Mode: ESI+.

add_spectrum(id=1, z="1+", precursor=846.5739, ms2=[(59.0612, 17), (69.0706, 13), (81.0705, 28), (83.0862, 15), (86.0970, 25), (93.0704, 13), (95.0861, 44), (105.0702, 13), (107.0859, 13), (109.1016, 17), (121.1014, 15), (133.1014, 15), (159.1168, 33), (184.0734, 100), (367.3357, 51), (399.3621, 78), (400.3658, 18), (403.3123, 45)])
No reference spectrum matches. No confident formula. Low-mass fragments fit 159.1168 C12H15+, 133.1014 C10H13+, 121.1014 C9H13+, 109.1016 C8H13+, 107.0859 C8H11+, 105.0702 C8H9+, 95.0861 C7H11+, 93.0704 C7H9+, 86.0970 C5H12N+, 83.0862 C6H11+, 81.0705 C6H9+, 69.0706 C5H9+, 59.0612 C2H7N2+. RT = 679 s

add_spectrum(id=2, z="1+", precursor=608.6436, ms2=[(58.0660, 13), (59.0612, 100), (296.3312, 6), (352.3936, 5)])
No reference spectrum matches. Ranked ion formulas (unconfirmed): C39H82N3O+, score 0.15. Low-mass fragments fit 59.0612 C2H7N2+, 58.0660 C3H8N+. RT = 737 s

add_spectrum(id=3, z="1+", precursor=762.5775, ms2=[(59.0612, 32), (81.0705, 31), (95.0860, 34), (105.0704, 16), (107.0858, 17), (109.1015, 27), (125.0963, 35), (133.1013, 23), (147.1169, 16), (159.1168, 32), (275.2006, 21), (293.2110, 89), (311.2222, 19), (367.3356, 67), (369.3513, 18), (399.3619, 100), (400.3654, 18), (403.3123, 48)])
Best ion formula, uncertain: C47H81KNO4+. This ion alone may not settle the call. RT = 682 s.
Fragment ions: 399.3619 C28H47O+ | 369.3513 C27H45+ | 367.3356 C27H43+ | 311.2222 C18H31O4+ | 293.2110 C18H29O3+ | 275.2006 C18H27O2+ | 159.1168 C12H15+ | 147.1169 C11H15+ | 133.1013 C10H13+ | 125.0963 C8H13O+ | 109.1015 C8H13+ | 107.0858 C8H11+ | 105.0704 C8H9+ | 95.0860 C7H11+ | 81.0705 C6H9+

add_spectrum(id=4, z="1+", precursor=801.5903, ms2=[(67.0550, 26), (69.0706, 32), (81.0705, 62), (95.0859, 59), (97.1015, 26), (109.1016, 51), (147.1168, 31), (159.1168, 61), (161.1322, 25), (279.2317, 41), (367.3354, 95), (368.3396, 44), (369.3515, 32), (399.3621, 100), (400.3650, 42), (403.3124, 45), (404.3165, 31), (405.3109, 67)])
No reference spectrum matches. No confident formula. Low-mass fragments fit 161.1322 C12H17+, 159.1168 C12H15+, 147.1168 C11H15+, 109.1016 C8H13+, 97.1015 C7H13+, 95.0859 C7H11+, 81.0705 C6H9+, 69.0706 C5H9+, 67.0550 C5H7+. RT = 738 s

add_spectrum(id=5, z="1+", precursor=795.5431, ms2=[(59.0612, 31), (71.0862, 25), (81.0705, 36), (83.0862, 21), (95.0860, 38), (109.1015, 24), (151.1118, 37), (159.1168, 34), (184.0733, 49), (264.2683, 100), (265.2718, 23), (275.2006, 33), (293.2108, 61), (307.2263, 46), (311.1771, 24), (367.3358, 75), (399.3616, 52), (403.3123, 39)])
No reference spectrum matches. No confident formula. Low-mass fragments fit 159.1168 C12H15+, 109.1015 C8H13+, 95.0860 C7H11+, 83.0862 C6H11+, 81.0705 C6H9+, 71.0862 C5H11+, 59.0612 C2H7N2+. RT = 686 s

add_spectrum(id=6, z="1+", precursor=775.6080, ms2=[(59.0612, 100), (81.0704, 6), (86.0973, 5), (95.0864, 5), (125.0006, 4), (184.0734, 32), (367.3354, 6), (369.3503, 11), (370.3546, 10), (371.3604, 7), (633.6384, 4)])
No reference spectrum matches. No confident formula. Low-mass fragments fit 86.0973 C5H12N+, 81.0704 C6H9+, 59.0612 C2H7N2+. RT = 683 s

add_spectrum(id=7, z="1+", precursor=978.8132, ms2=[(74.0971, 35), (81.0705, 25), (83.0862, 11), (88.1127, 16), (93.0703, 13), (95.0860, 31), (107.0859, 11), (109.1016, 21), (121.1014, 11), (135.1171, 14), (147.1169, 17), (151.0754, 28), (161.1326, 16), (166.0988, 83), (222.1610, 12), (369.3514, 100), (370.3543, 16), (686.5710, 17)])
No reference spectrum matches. No confident formula. Low-mass fragments fit 161.1326 C12H17+, 147.1169 C11H15+, 135.1171 C10H15+, 121.1014 C9H13+, 109.1016 C8H13+, 107.0859 C8H11+, 95.0860 C7H11+, 93.0703 C7H9+, 88.1127 C5H14N+, 83.0862 C6H11+, 81.0705 C6H9+, 74.0971 C4H12N+. RT = 719 s

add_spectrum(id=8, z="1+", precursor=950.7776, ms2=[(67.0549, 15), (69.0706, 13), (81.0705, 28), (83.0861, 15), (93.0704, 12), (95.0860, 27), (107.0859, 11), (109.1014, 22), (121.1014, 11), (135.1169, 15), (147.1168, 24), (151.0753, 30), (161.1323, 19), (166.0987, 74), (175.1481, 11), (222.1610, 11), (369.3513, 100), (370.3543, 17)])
Best ion formula, uncertain: C60H104NO7+. RT = 717 s.
Fragment ions: 369.3513 C27H45+ | 222.1610 C14H22O2+• | 175.1481 C13H19+ | 166.0987 C10H14O2+• | 161.1323 C12H17+ | 151.0753 C9H11O2+ | 147.1168 C11H15+ | 135.1169 C10H15+ | 121.1014 C9H13+ | 109.1014 C8H13+ | 107.0859 C8H11+ | 95.0860 C7H11+ | 93.0704 C7H9+ | 83.0861 C6H11+ | 81.0705 C6H9+ | 69.0706 C5H9+ | 67.0549 C5H7+

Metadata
Source: Homo sapiens
Extract: chloroform/methanol (2:1)
Material: plasma
Project: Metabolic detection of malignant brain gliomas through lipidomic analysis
Keywords: Malignant brain gliomas, Lipidomics
